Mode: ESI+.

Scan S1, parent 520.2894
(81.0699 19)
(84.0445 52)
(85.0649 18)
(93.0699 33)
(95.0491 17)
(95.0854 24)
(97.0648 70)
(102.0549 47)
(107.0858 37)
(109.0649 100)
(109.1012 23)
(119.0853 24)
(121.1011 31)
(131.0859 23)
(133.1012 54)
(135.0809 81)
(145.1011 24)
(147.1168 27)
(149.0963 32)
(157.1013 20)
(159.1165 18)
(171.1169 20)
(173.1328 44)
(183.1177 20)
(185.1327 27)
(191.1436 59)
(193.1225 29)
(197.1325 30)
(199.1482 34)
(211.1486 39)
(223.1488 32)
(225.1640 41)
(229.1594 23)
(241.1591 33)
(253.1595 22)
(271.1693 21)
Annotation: Candidate ion formulas, none certain: C28H42NO8+ (score 0.85, explains 100%). Under C28H42NO8+: fragments: 271.1693 C18H23O2+, 253.1595 C18H21O+, 241.1591 C17H21O+, 229.1594 C16H21O+, 225.1640 C17H21+, 223.1488 C17H19+, 211.1486 C16H19+, 199.1482 C15H19+, 197.1325 C15H17+, 193.1225 C12H17O2+, 191.1436 C13H19O+, 185.1327 C14H17+, 183.1177 C14H15+, 173.1328 C13H17+, 171.1169 C13H15+, 159.1165 C12H15+, 157.1013 C12H13+, 149.0963 C10H13O+, 147.1168 C11H15+, 145.1011 C11H13+, 135.0809 C9H11O+, 133.1012 C10H13+, 131.0859 C10H11+, 121.1011 C9H13+, 119.0853 C9H11+, 109.1012 C8H13+, 109.0649 C7H9O+, 107.0858 C8H11+, 97.0648 C6H9O+, 95.0854 C7H11+, 95.0491 C6H7O+, 93.0699 C7H9+, 85.0649 C5H9O+, 81.0699 C6H9+. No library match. RT = 19.9 min

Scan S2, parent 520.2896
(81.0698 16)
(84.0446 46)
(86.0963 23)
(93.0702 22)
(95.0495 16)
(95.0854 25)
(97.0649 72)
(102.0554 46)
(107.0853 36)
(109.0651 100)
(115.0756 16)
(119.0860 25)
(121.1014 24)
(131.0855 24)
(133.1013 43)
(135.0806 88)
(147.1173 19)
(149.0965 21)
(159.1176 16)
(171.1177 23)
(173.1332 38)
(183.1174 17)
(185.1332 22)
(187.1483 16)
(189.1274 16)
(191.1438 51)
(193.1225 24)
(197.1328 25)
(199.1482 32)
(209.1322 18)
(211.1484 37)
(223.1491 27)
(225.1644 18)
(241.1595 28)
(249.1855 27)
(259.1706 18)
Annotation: Candidate ion formulas, none certain: C28H42NO8+ (score 0.85, explains 100%). Under C28H42NO8+: main product ions: 259.1706 C17H23O2+, 249.1855 C16H25O2+, 241.1595 C17H21O+, 225.1644 C17H21+, 223.1491 C17H19+, 211.1484 C16H19+, 209.1322 C16H17+, 199.1482 C15H19+, 197.1328 C15H17+, 193.1225 C12H17O2+, 191.1438 C13H19O+, 189.1274 C13H17O+, 187.1483 C14H19+, 185.1332 C14H17+, 183.1174 C14H15+, 173.1332 C13H17+, 171.1177 C13H15+, 159.1176 C12H15+, 149.0965 C10H13O+, 147.1173 C11H15+, 135.0806 C9H11O+, 133.1013 C10H13+, 131.0855 C10H11+, 121.1014 C9H13+, 119.0860 C9H11+, 115.0756 C6H11O2+, 109.0651 C7H9O+, 107.0853 C8H11+, 97.0649 C6H9O+, 95.0854 C7H11+, 95.0495 C6H7O+, 93.0702 C7H9+, 81.0698 C6H9+. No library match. RT = 20.0 min

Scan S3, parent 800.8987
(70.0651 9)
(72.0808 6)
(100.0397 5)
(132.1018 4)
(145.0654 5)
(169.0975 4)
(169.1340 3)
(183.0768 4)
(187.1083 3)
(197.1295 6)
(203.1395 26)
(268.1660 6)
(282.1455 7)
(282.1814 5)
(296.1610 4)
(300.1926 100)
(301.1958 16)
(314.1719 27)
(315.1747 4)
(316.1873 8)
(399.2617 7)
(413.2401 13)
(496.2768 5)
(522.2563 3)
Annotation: Low-mass fragments fit 72.0808 C4H10N+, 70.0651 C4H8N+. No confident formula. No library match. RT = 20.1 min

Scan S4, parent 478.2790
(84.0445 69) = C4H6NO+
(89.0596 18)
(93.0697 14) = C7H9+
(95.0855 35) = C7H11+
(97.0648 100) = C6H9O+
(101.0595 14) = C5H9O2+
(102.0550 67) = C4H8NO2+
(107.0857 29) = C8H11+
(115.0754 24) = C6H11O2+
(119.0860 14) = C9H11+
(120.0654 17) = C4H10NO3+
(121.1011 19) = C9H13+
(133.1012 80) = C10H13+
(135.1168 22) = C10H15+
(147.1171 15) = C11H15+
(157.1011 17) = C12H13+
(159.1172 56) = C12H15+
(171.1179 15) = C13H15+
(173.1327 22) = C13H17+
(181.0864 15) = C10H13O3+
(185.1323 25) = C14H17+
(187.1476 14) = C14H19+
(197.1327 13) = C15H17+
(199.1481 23) = C15H19+
(201.1270 17) = C14H17O+
(211.1491 13) = C16H19+
(213.1640 51) = C16H21+
(217.1594 28) = C15H21O+
(227.1442 19) = C16H19O+
(227.1805 14) = C17H23+
(245.1528 14)
(255.1751 14) = C18H23O+
(323.1981 14)
(424.2501 15) = C26H34NO4+ loss of 3 H2O
(442.2592 40) = C26H36NO5+ loss of 2 H2O
(443.2615 14)
Annotation: Ion C26H40NO7+, likely [M+H]+ of C26H39NO7; structure open. Confidence 0.79. RT = 20.2 min

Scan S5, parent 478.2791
(84.0446 76) = C4H6NO+
(89.0599 22)
(93.0699 22) = C7H9+
(95.0856 30) = C7H11+
(97.0651 100) = C6H9O+
(102.0552 64) = C4H8NO2+
(103.0763 18) = C5H11O2+
(107.0856 21) = C8H11+
(115.0754 18) = C6H11O2+
(119.0854 16) = C9H11+
(120.0656 15) = C4H10NO3+
(121.0646 21) = C8H9O+
(121.1015 27) = C9H13+
(133.1013 98) = C10H13+
(135.1163 22) = C10H15+
(145.1017 16) = C11H13+
(147.1168 17) = C11H15+
(159.1171 50) = C12H15+
(171.1181 21) = C13H15+
(173.1332 26) = C13H17+
(181.0866 15) = C10H13O3+
(183.1169 19) = C14H15+
(185.1326 30) = C14H17+
(187.1485 19) = C14H19+
(199.1487 25) = C15H19+
(201.1279 23) = C14H17O+
(213.1639 66) = C16H21+
(217.1589 31) = C15H21O+
(225.1636 14) = C17H21+
(227.1441 29) = C16H19O+
(227.1802 26) = C17H23+
(260.1135 14) = C11H18NO6+
(295.2057 14) = C21H27O+ loss of C5H13NO6
(323.2015 20)
(424.2495 17) = C26H34NO4+ loss of 3 H2O
(442.2607 27) = C26H36NO5+ loss of 2 H2O
Annotation: Ion C26H40NO7+, likely [M+H]+ of C26H39NO7; structure open. Confidence 0.79. RT = 20.2 min

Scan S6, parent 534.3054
(70.0650 11) = C4H8N+
(84.0446 34) = C4H6NO+
(86.0966 20) = C5H12N+
(89.0599 14)
(93.0698 17) = C7H9+
(95.0860 22) = C7H11+
(97.0649 63) = C6H9O+
(102.0553 34) = C4H8NO2+
(107.0856 37) = C8H11+
(109.0650 34) = C7H9O+
(109.1010 14) = C8H13+
(115.0754 11) = C6H11O2+
(119.0860 15) = C9H11+
(121.1010 17) = C9H13+
(133.1016 22) = C10H13+
(135.0807 46) = C9H11O+
(145.1013 13) = C11H13+
(147.1166 13) = C11H15+
(159.1174 14) = C12H15+
(173.1333 25) = C13H17+
(181.1221 18) = C11H17O2+
(185.1328 16) = C14H17+
(189.1278 14) = C13H17O+
(191.1436 23) = C13H19O+
(199.1487 11) = C15H19+
(201.1640 15) = C15H21+
(203.1406 14)
(209.1335 13) = C16H17+
(211.1478 23) = C16H19+
(223.1489 15) = C17H19+
(225.1644 23) = C17H21+
(229.1586 23) = C16H21O+
(241.1591 12) = C17H21O+
(285.1857 14) = C19H25O2+
(531.3510 100)
(532.3554 56)
Annotation: Best ion formula, uncertain: C29H44NO8+. Confidence 0.65. RT = 20.2 min

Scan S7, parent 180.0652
(56.9646 9)
(67.0550 8) = C5H7+ loss of C4H3NO3
(68.0482 17)
(69.0718 7)
(77.0376 7)
(79.0537 16) = C6H7+ loss of C3H3NO3
(81.0693 15) = C6H9+ loss of C3HNO3
(82.0650 21) = C5H8N+ loss of C4H2O3
(83.0856 23)
(85.0280 10) = C4H5O2+ loss of C5H5NO
(91.0544 33) = C7H7+ loss of C2H3NO3
(92.0492 53) = C6H6N+ loss of C3H4O3
(93.0706 19) = C7H9+ loss of C2HNO3
(95.0858 20)
(96.0438 13) = C5H6NO+ loss of C4H4O2
(96.0812 7) = C6H10N+ loss of C3O3
(97.9689 32)
(103.0548 9) = C8H7+ loss of CH3NO3
(105.0705 19) = C8H9+ loss of CHNO3
(106.0734 8)
(107.0850 16)
(110.0602 100) = C6H8NO+ loss of C3H2O2
(111.0630 12)
(112.0752 26)
(113.9638 30)
(120.0793 11)
(121.0666 17)
(124.0757 50) = C7H10NO+ loss of C2O2
(131.0504 7)
(131.9770 7)
(141.9615 9)
(151.1248 12)
(152.0715 72) = C8H10NO2+ loss of CO
(152.1061 7)
(162.0882 11)
(180.0641 7) = precursor
Annotation: Ion C9H10NO3+, likely [M+H]+ of C9H9NO3; structure open. Confidence 0.83. RT = 20.4 min

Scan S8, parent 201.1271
(55.9341 18)
(72.0450 12)
(79.0541 29) = C6H7+ loss of C8H10O
(81.0336 22) = C5H5O+ loss of C9H12
(81.0703 26) = C6H9+ loss of C8H8O
(83.0496 83) = C5H7O+ loss of C9H10
(84.9595 32)
(85.1005 12) = C6H13+ loss of C8H4O
(91.0541 63) = C7H7+ loss of C7H10O
(92.0572 16)
(95.0850 30) = C7H11+ loss of C7H6O
(105.0700 48) = C8H9+ loss of C6H8O
(107.0490 56) = C7H7O+ loss of C7H10
(107.0852 14) = C8H11+ loss of C6H6O
(114.9715 14)
(115.9789 16)
(119.0860 34) = C9H11+ loss of C5H6O
(124.9659 14)
(129.0690 17)
(130.0779 28) = C10H10+•
(131.0858 100) = C10H11+ loss of C4H6O
(132.0857 14)
(135.9449 15)
(142.0784 19) = C11H10+•
(144.0935 12) = C11H12+•
(145.1014 31) = C11H13+ loss of C3H4O
(147.0795 17)
(152.0020 14)
(155.0025 18)
(158.0768 12)
(159.0798 45) = C11H11O+ loss of C3H6
(170.0134 16)
(172.0894 17) = C12H12O+•
(185.0835 14)
(188.0246 12)
(201.1275 36) = precursor
Annotation: Ion formula C14H17O+; adduct and structure open. This scan alone may not settle the call. Confidence 0.96. RT = 20.4 min

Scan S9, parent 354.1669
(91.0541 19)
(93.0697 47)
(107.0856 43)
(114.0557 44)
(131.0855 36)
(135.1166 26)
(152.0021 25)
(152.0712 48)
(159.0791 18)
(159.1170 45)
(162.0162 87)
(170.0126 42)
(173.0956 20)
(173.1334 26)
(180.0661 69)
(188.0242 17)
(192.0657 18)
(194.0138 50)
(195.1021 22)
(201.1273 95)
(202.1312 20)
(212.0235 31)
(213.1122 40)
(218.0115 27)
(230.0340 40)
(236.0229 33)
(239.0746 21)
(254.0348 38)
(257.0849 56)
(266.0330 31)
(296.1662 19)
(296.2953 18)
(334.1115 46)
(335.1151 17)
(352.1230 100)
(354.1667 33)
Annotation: Low-mass fragments fit 173.1334 C13H17+, 159.1170 C12H15+, 152.0712 C8H10NO2+, 135.1166 C10H15+, 131.0855 C10H11+, 114.0557 C5H8NO2+, 107.0856 C8H11+, 93.0697 C7H9+, 91.0541 C7H7+. No confident formula. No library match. RT = 20.5 min

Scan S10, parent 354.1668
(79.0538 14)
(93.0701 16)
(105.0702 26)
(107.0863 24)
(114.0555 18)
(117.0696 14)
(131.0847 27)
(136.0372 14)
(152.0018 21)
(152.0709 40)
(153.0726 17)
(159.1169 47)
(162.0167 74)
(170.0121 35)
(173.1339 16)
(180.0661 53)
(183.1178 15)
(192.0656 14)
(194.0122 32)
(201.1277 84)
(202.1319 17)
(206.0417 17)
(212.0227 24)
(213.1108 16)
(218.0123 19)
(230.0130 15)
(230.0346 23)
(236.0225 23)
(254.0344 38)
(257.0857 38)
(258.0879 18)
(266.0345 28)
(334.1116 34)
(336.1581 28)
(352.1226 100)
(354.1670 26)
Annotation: Losses from the precursor: H2O to 336.1581. Low-mass fragments fit 159.1169 C12H15+, 152.0709 C8H10NO2+, 117.0696 C9H9+, 114.0555 C5H8NO2+, 107.0863 C8H11+, 105.0702 C8H9+, 93.0701 C7H9+, 79.0538 C6H7+. No confident formula. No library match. RT = 20.5 min

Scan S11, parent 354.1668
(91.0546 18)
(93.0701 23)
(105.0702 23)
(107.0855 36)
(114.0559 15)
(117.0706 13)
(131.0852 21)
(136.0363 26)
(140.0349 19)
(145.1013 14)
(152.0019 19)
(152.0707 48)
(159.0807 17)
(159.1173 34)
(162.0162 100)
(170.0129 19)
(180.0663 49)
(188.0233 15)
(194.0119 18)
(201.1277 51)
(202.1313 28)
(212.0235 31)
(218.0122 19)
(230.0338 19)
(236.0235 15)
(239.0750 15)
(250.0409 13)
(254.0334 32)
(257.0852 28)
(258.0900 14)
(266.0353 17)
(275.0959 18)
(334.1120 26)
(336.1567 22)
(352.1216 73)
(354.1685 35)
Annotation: Losses from the precursor: H2O to 336.1567. Low-mass fragments fit 159.1173 C12H15+, 152.0707 C8H10NO2+, 145.1013 C11H13+, 140.0349 C6H6NO3+, 131.0852 C10H11+, 117.0706 C9H9+, 107.0855 C8H11+, 105.0702 C8H9+, 93.0701 C7H9+, 91.0546 C7H7+. No confident formula. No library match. RT = 20.5 min

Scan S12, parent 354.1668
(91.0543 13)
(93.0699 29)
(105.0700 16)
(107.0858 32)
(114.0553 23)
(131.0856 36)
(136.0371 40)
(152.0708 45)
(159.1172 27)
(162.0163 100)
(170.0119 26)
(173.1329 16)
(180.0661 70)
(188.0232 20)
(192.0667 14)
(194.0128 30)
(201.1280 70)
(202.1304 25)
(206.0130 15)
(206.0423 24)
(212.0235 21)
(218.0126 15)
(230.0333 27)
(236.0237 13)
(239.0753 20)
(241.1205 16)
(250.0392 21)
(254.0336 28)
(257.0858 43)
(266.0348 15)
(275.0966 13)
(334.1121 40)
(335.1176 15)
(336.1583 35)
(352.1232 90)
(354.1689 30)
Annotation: Losses from the precursor: H2O to 336.1583. Low-mass fragments fit 173.1329 C13H17+, 159.1172 C12H15+, 152.0708 C8H10NO2+, 131.0856 C10H11+, 114.0553 C5H8NO2+, 107.0858 C8H11+, 105.0700 C8H9+, 93.0699 C7H9+, 91.0543 C7H7+. No confident formula. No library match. RT = 20.6 min

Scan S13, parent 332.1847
(79.0542 7) = C6H7+
(81.0335 5) = C5H5O+
(91.0544 11) = C7H7+
(93.0700 10) = C7H9+
(105.0701 13) = C8H9+
(107.0493 20) = C7H7O+
(107.0857 57) = C8H11+
(108.0912 7)
(109.0285 8) = C6H5O2+
(114.0550 49) = C5H8NO2+
(117.0700 10) = C9H9+
(119.0605 7)
(119.0858 5) = C9H11+
(121.0650 7) = C8H9O+
(131.0856 55) = C10H11+
(132.0890 6)
(133.1015 5) = C10H13+ loss of C9H13NO4
(135.1170 9) = C10H15+ loss of C9H11NO4
(143.0854 5) = C11H11+ loss of C8H15NO4
(145.0650 23) = C10H9O+ loss of C9H17NO3
(145.1013 18) = C11H13+ loss of C8H13NO4
(147.0806 9) = C10H11O+ loss of C9H15NO3
(152.0709 35) = C8H10NO2+ loss of C11H16O2
(159.0808 40) = C11H11O+ loss of C8H15NO3
(159.1170 32) = C12H15+ loss of C7H11NO4
(160.0846 5)
(164.0709 5) = C9H10NO2+ loss of C10H16O2
(173.1327 36) = C13H17+ loss of C6H9NO4
(174.1361 6)
(177.1277 10) = C12H17O+ loss of C7H9NO3
(180.0658 40) = C9H10NO3+ loss of C10H16O
(183.1171 11) = C14H15+ loss of C5H11NO4
(192.0657 7) = C10H10NO3+ loss of C9H16O
(201.1277 100) = C14H17O+ loss of C5H9NO3
(202.1311 17)
(296.1649 5) = C19H22NO2+ loss of 2 H2O
Annotation: Best ion formula, uncertain: C19H26NO4+. Another ion of the same compound would help confirm this. Confidence 0.85. RT = 20.6 min

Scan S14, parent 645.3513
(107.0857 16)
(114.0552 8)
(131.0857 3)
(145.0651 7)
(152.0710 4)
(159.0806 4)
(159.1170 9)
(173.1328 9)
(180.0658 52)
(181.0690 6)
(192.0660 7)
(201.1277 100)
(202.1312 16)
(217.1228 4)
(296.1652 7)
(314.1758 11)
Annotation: Low-mass fragments fit 173.1328 C13H17+, 159.1170 C12H15+, 114.0552 C5H8NO2+, 107.0857 C8H11+. Candidate ion formulas, none certain: C30H53N4O9S+ (score 0.13, explains 100%). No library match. RT = 20.6 min

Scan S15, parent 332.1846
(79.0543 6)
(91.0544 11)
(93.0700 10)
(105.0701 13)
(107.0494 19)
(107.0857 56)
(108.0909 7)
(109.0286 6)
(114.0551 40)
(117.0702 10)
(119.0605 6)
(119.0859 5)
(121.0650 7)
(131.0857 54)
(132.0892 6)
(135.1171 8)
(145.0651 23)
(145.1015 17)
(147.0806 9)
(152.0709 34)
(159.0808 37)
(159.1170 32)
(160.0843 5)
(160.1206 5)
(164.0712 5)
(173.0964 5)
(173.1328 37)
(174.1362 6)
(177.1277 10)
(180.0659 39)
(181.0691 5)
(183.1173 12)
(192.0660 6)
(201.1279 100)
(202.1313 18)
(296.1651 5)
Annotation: Candidate ion formulas, none certain: C19H26NO4+ (score 0.86, explains 96%). Under C19H26NO4+: fragments: 296.1651 C19H22NO2+, 201.1279 C14H17O+, 192.0660 C10H10NO3+, 183.1173 C14H15+, 180.0659 C9H10NO3+, 177.1277 C12H17O+, 173.1328 C13H17+, 173.0964 C12H13O+, 164.0712 C9H10NO2+, 159.1170 C12H15+, 159.0808 C11H11O+, 152.0709 C8H10NO2+, 147.0806 C10H11O+, 145.1015 C11H13+, 145.0651 C10H9O+, 135.1171 C10H15+, 131.0857 C10H11+, 121.0650 C8H9O+, 119.0859 C9H11+, 117.0702 C9H9+, 109.0286 C6H5O2+, 107.0857 C8H11+, 107.0494 C7H7O+, 105.0701 C8H9+, 93.0700 C7H9+, 91.0544 C7H7+, 79.0543 C6H7+. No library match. RT = 20.6 min

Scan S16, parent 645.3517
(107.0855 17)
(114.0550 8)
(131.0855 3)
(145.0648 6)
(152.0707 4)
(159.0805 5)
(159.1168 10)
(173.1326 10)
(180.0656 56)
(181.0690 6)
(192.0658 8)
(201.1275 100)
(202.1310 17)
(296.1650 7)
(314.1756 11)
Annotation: Low-mass fragments fit 173.1326 C13H17+, 159.1168 C12H15+, 114.0550 C5H8NO2+, 107.0855 C8H11+. Candidate ion formulas, none certain: C30H53N4O9S+ (score 0.13, explains 100%). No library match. RT = 20.6 min

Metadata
Organism or sample type: Streptomyces
Instrument: maXis
Study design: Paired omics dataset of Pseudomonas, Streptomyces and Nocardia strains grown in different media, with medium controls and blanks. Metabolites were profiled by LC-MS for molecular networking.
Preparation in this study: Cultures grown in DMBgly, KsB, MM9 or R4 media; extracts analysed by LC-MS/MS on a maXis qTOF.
Medium: R4
Strain: DH12
Title: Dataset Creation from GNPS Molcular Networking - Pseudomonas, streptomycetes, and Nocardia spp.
Tags: paired omics, Pseudomonas, Nocardia, Streptomycetes
Repository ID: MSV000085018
